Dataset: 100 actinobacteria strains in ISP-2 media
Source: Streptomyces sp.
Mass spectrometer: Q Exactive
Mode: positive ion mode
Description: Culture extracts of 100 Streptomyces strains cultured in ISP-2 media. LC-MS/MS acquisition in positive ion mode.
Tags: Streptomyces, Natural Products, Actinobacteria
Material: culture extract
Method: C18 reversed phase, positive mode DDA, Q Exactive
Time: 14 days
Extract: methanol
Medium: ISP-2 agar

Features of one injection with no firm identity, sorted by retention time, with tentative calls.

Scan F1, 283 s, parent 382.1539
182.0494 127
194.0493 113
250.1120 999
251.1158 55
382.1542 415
Likely CSc1nc(NCC=C(C)C)c2ncn(C3OC(CO)C(O)C3O)c2n1 (C16H23N5O4S, [M+H]+). Likely class: Purine nucleosides.
Possible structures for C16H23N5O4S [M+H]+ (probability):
- CSc1nc(NCC=C(C)C)c2ncn(C3OC(CO)C(O)C3O)c2n1 0.74
- none of these 0.26
Assigned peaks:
- 382.1542 = precursor
- 250.1120 = C11H16N5S+
- 194.0493 = C7H8N5S+
- 182.0494 = C6H8N5S+

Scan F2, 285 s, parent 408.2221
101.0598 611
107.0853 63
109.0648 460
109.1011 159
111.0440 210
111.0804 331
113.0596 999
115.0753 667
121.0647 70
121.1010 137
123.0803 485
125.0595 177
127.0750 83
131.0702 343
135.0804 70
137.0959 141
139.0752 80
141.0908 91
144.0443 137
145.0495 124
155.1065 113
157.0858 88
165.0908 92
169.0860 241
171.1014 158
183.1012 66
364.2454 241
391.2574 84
Likely formula C18H30O9 ([M+NH4]+, ion C18H34NO9+).
Assigned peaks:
- 183.1012 = C10H15O3+
- 171.1014 = C9H15O3+
- 169.0860 = C9H13O3+
- 165.0908 = C10H13O2+
- 157.0858 = C8H13O3+
- 155.1065 = C9H15O2+
- 145.0495 = C6H9O4+
- 141.0908 = C8H13O2+
- 139.0752 = C8H11O2+
- 137.0959 = C9H13O+
- 135.0804 = C9H11O+
- 131.0702 = C6H11O3+
- 127.0750 = C7H11O2+
- 125.0595 = C7H9O2+
- 123.0803 = C8H11O+
- 121.1010 = C9H13+
- 121.0647 = C8H9O+
- 115.0753 = C6H11O2+
- 113.0596 = C6H9O2+
- 111.0804 = C7H11O+
- 111.0440 = C6H7O2+
- 109.1011 = C8H13+
- 109.0648 = C7H9O+
- 107.0853 = C8H11+
- 101.0598 = C5H9O2+

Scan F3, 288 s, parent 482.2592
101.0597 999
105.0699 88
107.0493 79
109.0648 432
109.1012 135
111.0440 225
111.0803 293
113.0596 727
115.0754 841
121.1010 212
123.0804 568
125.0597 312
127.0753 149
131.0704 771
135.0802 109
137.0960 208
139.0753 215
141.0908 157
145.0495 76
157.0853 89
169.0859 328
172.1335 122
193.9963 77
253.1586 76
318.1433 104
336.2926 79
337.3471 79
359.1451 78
Formula candidates: C21H40NO11+, score 0.86. Assuming C21H40NO11+: fragments: 253.1586 C18H21O+, 172.1335 C9H18NO2+, 169.0859 C9H13O3+, 157.0853 C8H13O3+, 145.0495 C6H9O4+, 141.0908 C8H13O2+, 139.0753 C8H11O2+, 137.0960 C9H13O+, 135.0802 C9H11O+, 131.0704 C6H11O3+, 127.0753 C7H11O2+, 125.0597 C7H9O2+, 123.0804 C8H11O+, 121.1010 C9H13+, 115.0754 C6H11O2+, 113.0596 C6H9O2+, 111.0803 C7H11O+, 111.0440 C6H7O2+, 109.1012 C8H13+, 109.0648 C7H9O+, 107.0493 C7H7O+, 105.0699 C8H9+, 101.0597 C5H9O2+. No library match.

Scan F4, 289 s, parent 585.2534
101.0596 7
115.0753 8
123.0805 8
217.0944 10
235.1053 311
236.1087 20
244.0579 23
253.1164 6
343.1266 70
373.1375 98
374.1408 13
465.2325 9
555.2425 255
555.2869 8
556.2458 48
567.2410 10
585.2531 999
Ion formula probably C27H38N4NaO9+.
Assigned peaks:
- 585.2531 = precursor
- 555.2425 = C26H36N4NaO8+
- 244.0579 = C11H11NNaO4+
- 235.1053 = C10H16N2NaO3+

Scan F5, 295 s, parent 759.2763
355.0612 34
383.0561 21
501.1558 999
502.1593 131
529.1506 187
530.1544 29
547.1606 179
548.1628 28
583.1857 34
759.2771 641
Formula candidates: C28H47N4O20+, score 0.13; C40H43N2O13+, score 0.12. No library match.

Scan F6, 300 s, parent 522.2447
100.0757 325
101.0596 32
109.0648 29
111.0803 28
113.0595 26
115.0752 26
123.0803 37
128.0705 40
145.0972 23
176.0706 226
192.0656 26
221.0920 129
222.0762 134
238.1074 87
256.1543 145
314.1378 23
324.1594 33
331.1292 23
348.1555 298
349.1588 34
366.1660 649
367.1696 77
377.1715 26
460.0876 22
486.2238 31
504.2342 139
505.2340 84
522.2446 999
Precursor loses H2O to 504.2342. Formula candidates: C25H36N3O9+, score 0.53. The first would be C25H35N3O9 as [M+H]+. Assuming C25H36N3O9+: assigned ions: 504.2342 C25H34N3O8+, 486.2238 C25H32N3O7+, 377.1715 C19H25N2O6+, 366.1660 C17H24N3O6+, 348.1555 C17H22N3O5+, 324.1594 C20H22NO3+, 256.1543 C13H22NO4+, 238.1074 C12H16NO4+, 222.0762 C11H12NO4+, 221.0920 C11H13N2O3+, 176.0706 C10H10NO2+, 128.0705 C6H10NO2+, 123.0803 C8H11O+, 115.0752 C6H11O2+, 111.0803 C7H11O+, 109.0648 C7H9O+, 101.0596 C5H9O2+, 100.0757 C5H10NO+. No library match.

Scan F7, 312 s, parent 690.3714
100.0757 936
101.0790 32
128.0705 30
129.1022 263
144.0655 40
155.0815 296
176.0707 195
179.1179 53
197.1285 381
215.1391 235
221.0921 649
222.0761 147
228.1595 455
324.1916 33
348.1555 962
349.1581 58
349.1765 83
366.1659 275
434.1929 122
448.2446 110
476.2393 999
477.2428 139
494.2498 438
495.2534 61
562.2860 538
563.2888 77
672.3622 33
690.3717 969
No confident formula. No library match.

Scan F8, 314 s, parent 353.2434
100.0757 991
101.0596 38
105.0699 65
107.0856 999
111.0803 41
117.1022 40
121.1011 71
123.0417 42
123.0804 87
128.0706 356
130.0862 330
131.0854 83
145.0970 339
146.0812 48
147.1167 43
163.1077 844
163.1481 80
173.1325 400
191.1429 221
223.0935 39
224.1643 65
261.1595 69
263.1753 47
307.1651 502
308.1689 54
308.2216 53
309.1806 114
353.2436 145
Ion formula probably C19H33N2O4+.
Assigned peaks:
- 353.2436 = precursor
- 309.1806 = C16H25N2O4+
- 308.2216 = C18H30NO3+
- 263.1753 = C15H23N2O2+
- 224.1643 = C13H22NO2+
- 191.1429 = C13H19O+
- 173.1325 = C13H17+
- 163.1481 = C12H19+
- 163.1077 = C6H15N2O3+
- 147.1167 = C11H15+
- 146.0812 = C6H12NO3+
- 145.0970 = C6H13N2O2+
- 131.0854 = C10H11+
- 130.0862 = C6H12NO2+
- 128.0706 = C6H10NO2+
- 123.0804 = C8H11O+
- 121.1011 = C9H13+
- 117.1022 = C5H13N2O+
- 111.0803 = C7H11O+
- 107.0856 = C8H11+
- 105.0699 = C8H9+
- 100.0757 = C5H10NO+
